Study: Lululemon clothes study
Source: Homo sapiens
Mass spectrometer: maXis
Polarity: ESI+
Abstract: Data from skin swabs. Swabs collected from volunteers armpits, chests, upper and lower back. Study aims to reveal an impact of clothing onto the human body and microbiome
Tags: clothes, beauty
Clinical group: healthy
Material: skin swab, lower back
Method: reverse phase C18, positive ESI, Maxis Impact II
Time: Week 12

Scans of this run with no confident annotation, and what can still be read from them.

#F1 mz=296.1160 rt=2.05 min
108.996 : 15 [C2H5O3S+], 124.020 : 18 [C6H6NS+], 125.096 : 22 [C8H13O+], 131.973 : 19, 136.010 : 31, 157.105 : 18 [C9H17S+], 166.085 : 23 [C9H12NO2+], 167.092 : 22 [C6H15O5+], 175.075 : 20, 182.011 : 100 [C4H8NO5S+], 199.098 : 32 [C10H15O4+], 208.094 : 21, 217.157 : 8, 262.104 : 19, 264.019 : 11, 277.171 : 12, 296.114 : 41 [C11H22NO6S+ precursor]
What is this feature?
Likely formula C11H21NO6S ([M+H]+, ion C11H22NO6S+). A better scan would help confirm this. Confidence 0.81.
Candidates for C11H21NO6S [M+H]+, with the chance of each: CCCCCC(=O)CC(NCCS(=O)(=O)O)C(=O)O (in silico), p=0.15 | other, p=0.85

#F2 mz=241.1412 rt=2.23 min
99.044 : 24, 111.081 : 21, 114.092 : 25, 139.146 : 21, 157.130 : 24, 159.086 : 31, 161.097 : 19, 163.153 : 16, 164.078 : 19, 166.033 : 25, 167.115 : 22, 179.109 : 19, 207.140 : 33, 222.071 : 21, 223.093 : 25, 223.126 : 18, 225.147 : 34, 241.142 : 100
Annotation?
Ion formula probably C13H21O4+. A better scan would help confirm this. Some main peaks are unassigned, so the spectrum may be mixed.

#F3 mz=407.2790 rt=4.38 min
147.116 : 23 [C11H15+], 166.087 : 27, 167.111 : 22, 171.105 : 27, 175.075 : 27 [C11H11O2+], 175.112 : 28 [C12H15O+], 178.134 : 21, 185.117 : 29 [C10H17O3+], 197.097 : 37 [C14H13O+], 197.156 : 23 [C12H21O2+], 198.141 : 28, 206.117 : 29, 209.123 : 27, 211.148 : 24 [C16H19+], 217.142 : 28 [C11H21O4+], 225.147 : 27 [C13H21O3+], 226.128 : 22, 243.135 : 27, 251.102 : 24, 253.154 : 22, 271.160 : 22, 275.110 : 24, 297.183 : 26, 298.800 : 23, 307.248 : 25 [C16H35O5+], 315.237 : 31, 317.235 : 30 [C17H33O5+], 349.190 : 34, 353.250 : 75 [C24H33O2+], 354.254 : 100, 371.252 : 30, 372.258 : 28, 389.166 : 27, 389.267 : 65 [C24H37O4+], 393.373 : 26, 404.217 : 30
Identity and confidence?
Ion formula probably C24H39O5+. Confidence 0.89.

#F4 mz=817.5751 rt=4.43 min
98.064 : 11, 107.085 : 10 [C8H11+], 143.071 : 9 [C7H11O3+], 161.135 : 10, 179.138 : 8, 199.127 : 9, 207.139 : 13 [C13H19O2+], 213.165 : 11 [C16H21+], 217.046 : 8, 223.149 : 9 [C17H19+], 248.179 : 8, 255.210 : 9 [C19H27+], 256.208 : 8, 261.176 : 9, 263.166 : 12 [C16H23O3+], 289.217 : 10 [C19H29O2+], 297.184 : 11 [C20H25O2+], 298.222 : 10, 300.227 : 10, 326.171 : 8, 337.250 : 18 [C24H33O+], 338.250 : 8, 343.266 : 16 [C23H35O2+], 344.262 : 8, 355.263 : 65 [C24H35O2+], 356.268 : 22, 373.242 : 14 [C23H33O4+], 373.274 : 100 [C24H37O3+], 374.275 : 26, 391.284 : 89 [C24H39O4+], 392.284 : 27, 393.296 : 12 [C24H41O4+], 409.294 : 8 [C24H41O5+], 565.348 : 10, 766.482 : 9, 817.574 : 24 [C48H81O10+ precursor]
Best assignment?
Ion formula probably C48H81O10+. A better scan would help confirm this. Confidence 0.79.

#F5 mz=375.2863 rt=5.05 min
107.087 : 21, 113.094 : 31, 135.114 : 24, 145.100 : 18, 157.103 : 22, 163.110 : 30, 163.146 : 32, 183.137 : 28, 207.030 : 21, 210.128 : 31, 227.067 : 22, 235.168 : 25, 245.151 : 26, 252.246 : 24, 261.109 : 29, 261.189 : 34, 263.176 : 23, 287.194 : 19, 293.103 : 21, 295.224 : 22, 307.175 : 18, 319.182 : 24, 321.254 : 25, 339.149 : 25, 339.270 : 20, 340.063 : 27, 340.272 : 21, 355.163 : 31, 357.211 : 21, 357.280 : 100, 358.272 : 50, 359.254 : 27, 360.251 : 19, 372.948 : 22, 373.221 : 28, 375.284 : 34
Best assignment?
Ion formula probably C24H39O3+. A better scan would help confirm this. Some main peaks are unassigned, so the spectrum may be mixed.

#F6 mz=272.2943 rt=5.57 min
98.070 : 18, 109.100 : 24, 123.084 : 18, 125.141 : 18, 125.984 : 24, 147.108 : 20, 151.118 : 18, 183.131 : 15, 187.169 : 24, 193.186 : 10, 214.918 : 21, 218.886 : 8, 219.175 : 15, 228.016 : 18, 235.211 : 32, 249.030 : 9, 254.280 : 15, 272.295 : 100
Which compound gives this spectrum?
Ion formula probably C17H38NO+. A better scan would help confirm this. Some main peaks are unassigned, so the spectrum may be mixed.

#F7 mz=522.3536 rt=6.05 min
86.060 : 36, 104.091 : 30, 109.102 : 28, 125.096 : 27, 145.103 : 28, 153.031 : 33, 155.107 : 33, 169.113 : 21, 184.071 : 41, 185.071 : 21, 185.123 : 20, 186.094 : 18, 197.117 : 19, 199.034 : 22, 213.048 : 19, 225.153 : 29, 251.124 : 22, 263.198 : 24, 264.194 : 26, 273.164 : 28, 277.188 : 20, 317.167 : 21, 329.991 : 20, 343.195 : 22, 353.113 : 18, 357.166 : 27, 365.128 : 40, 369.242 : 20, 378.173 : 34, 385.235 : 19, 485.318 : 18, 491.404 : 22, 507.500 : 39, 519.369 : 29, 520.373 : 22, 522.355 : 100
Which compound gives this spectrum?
The ion is C26H53NO7P+. A better scan would help confirm this.

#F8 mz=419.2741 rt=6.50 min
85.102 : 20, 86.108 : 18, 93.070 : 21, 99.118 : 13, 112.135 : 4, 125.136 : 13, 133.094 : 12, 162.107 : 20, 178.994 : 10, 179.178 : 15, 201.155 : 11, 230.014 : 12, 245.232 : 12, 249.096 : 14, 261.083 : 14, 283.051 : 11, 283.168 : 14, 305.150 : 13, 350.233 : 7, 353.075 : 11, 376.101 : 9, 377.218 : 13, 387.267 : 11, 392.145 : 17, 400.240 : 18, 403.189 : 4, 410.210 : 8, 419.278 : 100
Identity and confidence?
By mass alone: 99.118 C7H15+, 85.102 C6H13+.
